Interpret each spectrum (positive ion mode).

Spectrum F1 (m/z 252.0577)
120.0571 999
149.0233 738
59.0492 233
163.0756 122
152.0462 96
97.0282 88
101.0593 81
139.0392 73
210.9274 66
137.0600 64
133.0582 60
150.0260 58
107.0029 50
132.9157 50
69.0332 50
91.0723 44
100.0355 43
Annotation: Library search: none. No formula scored well. By mass alone: 59.0492 C3H7O+. RT 2.1 min.

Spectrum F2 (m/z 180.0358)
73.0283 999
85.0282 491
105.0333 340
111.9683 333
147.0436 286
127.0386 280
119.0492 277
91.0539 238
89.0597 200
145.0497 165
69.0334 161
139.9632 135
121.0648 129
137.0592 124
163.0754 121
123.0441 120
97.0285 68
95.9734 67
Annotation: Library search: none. No formula scored well. By mass alone: 85.0282 C4H5O2+. RT 2.2 min.

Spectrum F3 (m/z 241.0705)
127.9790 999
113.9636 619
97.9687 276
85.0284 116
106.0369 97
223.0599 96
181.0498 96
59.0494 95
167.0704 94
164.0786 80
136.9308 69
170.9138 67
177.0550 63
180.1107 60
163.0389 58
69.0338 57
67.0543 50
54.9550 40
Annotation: Composition C11H13O6+; not identified further. This scan alone may not settle the call. Much of the strong signal is not assigned to this ion. RT 2.3 min.

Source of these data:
Organisms in the study include: Bacteria, Fungi
Instrument: Q Exactive Plus
Study design: Thirty wood species were naturally inoculated, wetted and held at high humidity to study how wood extractive chemistry relates to microbial growth. Wood shavings and surface swab extracts were profiled by reverse phase LC-MS/MS.
Extract: 50% methanol soak
Material: wood shavings extract
Method: reverse phase LC-MS/MS, Q Exactive Plus
Title: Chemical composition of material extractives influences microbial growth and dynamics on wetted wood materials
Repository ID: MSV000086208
